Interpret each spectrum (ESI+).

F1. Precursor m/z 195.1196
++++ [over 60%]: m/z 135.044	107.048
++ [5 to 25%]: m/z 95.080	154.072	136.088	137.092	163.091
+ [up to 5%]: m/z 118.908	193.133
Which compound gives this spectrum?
Tentative composition C11H16NO2+. What was isolated is the M+1 isotope of that ion. It comes off at 334 s.

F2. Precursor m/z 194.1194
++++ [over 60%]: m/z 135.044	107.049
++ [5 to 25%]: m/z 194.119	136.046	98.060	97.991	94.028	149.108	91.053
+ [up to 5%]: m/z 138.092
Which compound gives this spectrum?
Small ions: 98.060 C5H8NO+. Formula: undetermined. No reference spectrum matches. It comes off at 342 s.

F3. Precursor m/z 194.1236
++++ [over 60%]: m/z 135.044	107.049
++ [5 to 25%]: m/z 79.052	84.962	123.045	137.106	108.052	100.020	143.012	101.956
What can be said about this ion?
Formula: undetermined. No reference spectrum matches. It comes off at 343 s.

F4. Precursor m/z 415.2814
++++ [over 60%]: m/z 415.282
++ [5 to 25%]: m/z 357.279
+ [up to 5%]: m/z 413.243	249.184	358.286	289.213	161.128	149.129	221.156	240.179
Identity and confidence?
Composition C24H40NaO4+; not identified further. May be an in-source fragment. It comes off at 352 s.

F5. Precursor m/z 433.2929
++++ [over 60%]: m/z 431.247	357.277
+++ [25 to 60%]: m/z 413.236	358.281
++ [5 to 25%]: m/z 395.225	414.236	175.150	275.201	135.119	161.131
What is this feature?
Composition C24H42NaO5+; not identified further. This ion alone may not settle the call. Much of the strong signal is not assigned to this ion. It comes off at 358 s.

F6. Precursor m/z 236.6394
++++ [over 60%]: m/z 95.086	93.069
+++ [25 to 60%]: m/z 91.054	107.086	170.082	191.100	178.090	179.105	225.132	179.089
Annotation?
Formula: undetermined. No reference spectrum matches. It comes off at 359 s.

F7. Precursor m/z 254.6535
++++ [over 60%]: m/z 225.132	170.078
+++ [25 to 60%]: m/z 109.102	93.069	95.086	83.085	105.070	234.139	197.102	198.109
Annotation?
Formula: undetermined. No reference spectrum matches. It comes off at 359 s.

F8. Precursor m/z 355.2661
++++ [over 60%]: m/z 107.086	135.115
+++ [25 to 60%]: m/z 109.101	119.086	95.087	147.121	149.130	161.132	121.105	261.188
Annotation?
Small ions: 119.086 C9H11+, 109.101 C8H13+, 107.086 C8H11+. Formula: undetermined. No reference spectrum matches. It comes off at 368 s.

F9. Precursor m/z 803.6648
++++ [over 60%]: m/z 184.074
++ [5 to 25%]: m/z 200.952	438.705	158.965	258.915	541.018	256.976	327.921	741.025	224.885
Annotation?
Probably SM 40:1;O3, C45H91N2O7P, as [M+H]+. It comes off at 378 s.
Assigned peaks: 184.074 C5H15NO4P+

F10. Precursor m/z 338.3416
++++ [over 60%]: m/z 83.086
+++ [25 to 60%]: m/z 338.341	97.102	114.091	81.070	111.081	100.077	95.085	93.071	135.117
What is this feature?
C22H44NO+; most likely C22H43NO as [M+H]+. No structure assigned. It comes off at 387 s.
Assigned peaks: 338.341 C22H44NO+ precursor | 135.117 C10H15+ | 114.091 C6H12NO+ | 111.081 C7H11O+ | 97.102 C7H13+ | 95.085 C7H11+ | 83.086 C6H11+ | 81.070 C6H9+

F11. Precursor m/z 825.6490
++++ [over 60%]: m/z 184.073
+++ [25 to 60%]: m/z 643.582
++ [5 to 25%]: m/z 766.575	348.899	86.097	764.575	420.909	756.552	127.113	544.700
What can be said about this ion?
Tentative composition C47H90N2O7P+. It comes off at 390 s.
Assigned peaks: 766.575 C44H81NO7P+ | 764.575 C45H81O7P+• | 184.073 C5H15NO4P+ | 86.097 C5H12N+

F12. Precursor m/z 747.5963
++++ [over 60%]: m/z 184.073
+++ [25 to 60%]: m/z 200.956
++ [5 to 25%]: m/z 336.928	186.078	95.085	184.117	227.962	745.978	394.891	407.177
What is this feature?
A weak lead: SM 36:1;O3, C41H83N2O7P, [M+H]+. A better scan would help confirm this. It comes off at 395 s.
Assigned peaks: 184.073 C5H15NO4P+ | 95.085 C7H11+

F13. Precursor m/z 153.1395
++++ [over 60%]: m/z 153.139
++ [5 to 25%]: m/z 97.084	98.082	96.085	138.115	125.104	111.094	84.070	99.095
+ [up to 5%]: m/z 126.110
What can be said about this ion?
Tentative composition C9H17N2+. It comes off at 395 s.

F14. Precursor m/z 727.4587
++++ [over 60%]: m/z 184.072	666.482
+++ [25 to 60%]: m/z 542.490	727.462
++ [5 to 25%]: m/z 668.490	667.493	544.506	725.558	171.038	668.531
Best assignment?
Formula: undetermined. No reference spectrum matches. It comes off at 397 s.

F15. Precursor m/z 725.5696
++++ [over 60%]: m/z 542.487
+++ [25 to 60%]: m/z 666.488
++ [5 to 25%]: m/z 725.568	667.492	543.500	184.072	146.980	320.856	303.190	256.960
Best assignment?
Ranked ion formulas (unconfirmed): C46H77O6+ (55% of fragment height). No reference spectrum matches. It comes off at 398 s.

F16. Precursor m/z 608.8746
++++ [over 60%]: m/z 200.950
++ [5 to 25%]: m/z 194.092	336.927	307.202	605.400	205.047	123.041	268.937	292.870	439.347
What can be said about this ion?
Likely inorganic or metal-containing ion. A better scan would help confirm this. It comes off at 398 s.

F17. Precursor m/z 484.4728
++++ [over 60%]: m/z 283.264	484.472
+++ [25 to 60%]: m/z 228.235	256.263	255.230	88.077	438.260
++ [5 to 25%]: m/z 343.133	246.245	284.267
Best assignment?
Composition C30H62NO3+; not identified further. It comes off at 400 s.

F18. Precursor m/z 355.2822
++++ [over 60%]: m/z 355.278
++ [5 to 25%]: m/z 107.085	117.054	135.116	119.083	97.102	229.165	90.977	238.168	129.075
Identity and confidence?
Small ions: 135.116 C10H15+, 117.054 C5H9O3+, 107.085 C8H11+, 97.102 C7H13+. Ranked ion formulas (unconfirmed): C21H39O4+ (33% of fragment height). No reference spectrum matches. It comes off at 403 s.

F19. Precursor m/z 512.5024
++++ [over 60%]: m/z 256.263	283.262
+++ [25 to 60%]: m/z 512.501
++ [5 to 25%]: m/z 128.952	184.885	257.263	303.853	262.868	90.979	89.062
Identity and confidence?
Tentative composition C32H66NO3+. It comes off at 404 s.
Assigned peaks: 512.501 C32H66NO3+ precursor | 283.262 C18H35O2+ | 256.263 C16H34NO+

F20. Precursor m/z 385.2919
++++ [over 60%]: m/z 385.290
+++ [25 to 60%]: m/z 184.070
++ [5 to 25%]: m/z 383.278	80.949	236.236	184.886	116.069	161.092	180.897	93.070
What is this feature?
Small ions: 161.092 C6H13N2O3+, 93.070 C7H9+. Formula: undetermined. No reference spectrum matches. It comes off at 405 s.

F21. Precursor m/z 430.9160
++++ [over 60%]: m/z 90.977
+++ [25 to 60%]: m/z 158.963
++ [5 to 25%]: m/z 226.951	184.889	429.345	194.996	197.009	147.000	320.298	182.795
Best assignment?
Likely inorganic or metal-containing ion. It comes off at 408 s.

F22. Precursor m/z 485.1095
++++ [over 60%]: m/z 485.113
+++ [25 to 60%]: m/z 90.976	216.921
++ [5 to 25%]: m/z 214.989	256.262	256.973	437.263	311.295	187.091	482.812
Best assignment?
Tentative composition C23H21F3N2NaO3S+. This ion alone may not settle the call. It comes off at 408 s.

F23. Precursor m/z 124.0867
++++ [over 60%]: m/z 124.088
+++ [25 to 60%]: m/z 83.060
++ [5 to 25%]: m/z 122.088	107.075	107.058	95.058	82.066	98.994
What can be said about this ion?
Composition C6H10N3+; not identified further. A better scan would help confirm this. It comes off at 413 s.

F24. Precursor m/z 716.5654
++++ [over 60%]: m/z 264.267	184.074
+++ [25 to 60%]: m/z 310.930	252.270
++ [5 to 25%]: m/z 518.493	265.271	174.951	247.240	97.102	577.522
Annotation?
Small ions: 97.102 C7H13+. Formula: undetermined. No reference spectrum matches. It comes off at 413 s.

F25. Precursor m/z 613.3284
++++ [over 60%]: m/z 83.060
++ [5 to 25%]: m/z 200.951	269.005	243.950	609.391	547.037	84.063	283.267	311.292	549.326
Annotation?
Tentative composition C34H37N12+. A better scan would help confirm this. It comes off at 415 s.
Assigned peaks: 83.060 C4H7N2+

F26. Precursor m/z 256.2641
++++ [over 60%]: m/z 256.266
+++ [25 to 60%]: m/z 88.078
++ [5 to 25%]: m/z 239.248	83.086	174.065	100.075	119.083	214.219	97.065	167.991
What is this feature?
Small ions: 83.086 C6H11+. Formula: undetermined. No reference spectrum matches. It comes off at 416 s.

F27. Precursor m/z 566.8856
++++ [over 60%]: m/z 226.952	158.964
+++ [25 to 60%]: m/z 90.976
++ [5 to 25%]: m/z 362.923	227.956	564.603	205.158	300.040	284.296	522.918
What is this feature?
Likely inorganic or metal-containing ion. A better scan would help confirm this. It comes off at 417 s.

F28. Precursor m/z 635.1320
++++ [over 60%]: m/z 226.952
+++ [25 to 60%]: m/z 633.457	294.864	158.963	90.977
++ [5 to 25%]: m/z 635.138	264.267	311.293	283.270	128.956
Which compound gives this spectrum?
Likely inorganic or metal-containing ion. A better scan would help confirm this. It comes off at 417 s.

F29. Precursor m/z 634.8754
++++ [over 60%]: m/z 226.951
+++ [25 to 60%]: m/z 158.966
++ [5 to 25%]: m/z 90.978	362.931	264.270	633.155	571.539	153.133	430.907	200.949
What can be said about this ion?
Likely inorganic or metal-containing ion. A better scan would help confirm this. It comes off at 418 s.

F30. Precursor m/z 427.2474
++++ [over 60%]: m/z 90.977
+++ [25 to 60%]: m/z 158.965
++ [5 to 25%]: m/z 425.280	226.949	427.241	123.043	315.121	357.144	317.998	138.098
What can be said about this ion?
Tentative composition C24H36NaO5+. A better scan would help confirm this. Much of the strong signal is not assigned to this ion. It comes off at 418 s.

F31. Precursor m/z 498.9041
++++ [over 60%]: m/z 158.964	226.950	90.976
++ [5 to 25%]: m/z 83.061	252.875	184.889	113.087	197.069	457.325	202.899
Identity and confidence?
Likely inorganic or metal-containing ion. It comes off at 418 s.

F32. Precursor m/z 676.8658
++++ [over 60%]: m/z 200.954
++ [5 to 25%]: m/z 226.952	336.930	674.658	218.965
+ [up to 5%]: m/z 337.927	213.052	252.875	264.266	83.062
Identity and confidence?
Likely inorganic or metal-containing ion. A better scan would help confirm this. It comes off at 421 s.

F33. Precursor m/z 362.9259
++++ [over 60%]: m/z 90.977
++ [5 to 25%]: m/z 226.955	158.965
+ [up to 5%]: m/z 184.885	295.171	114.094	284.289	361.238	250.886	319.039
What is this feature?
Likely inorganic or metal-containing ion. It comes off at 422 s.

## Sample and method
MS platform: maXis
Run details: method: polar C18 reverse phase, positive ESI, maXis Q-ToF; extract: methanol; medium: fecal culture medium with bile salts; time: 72 h anaerobic incubation; run type: medium control
Title: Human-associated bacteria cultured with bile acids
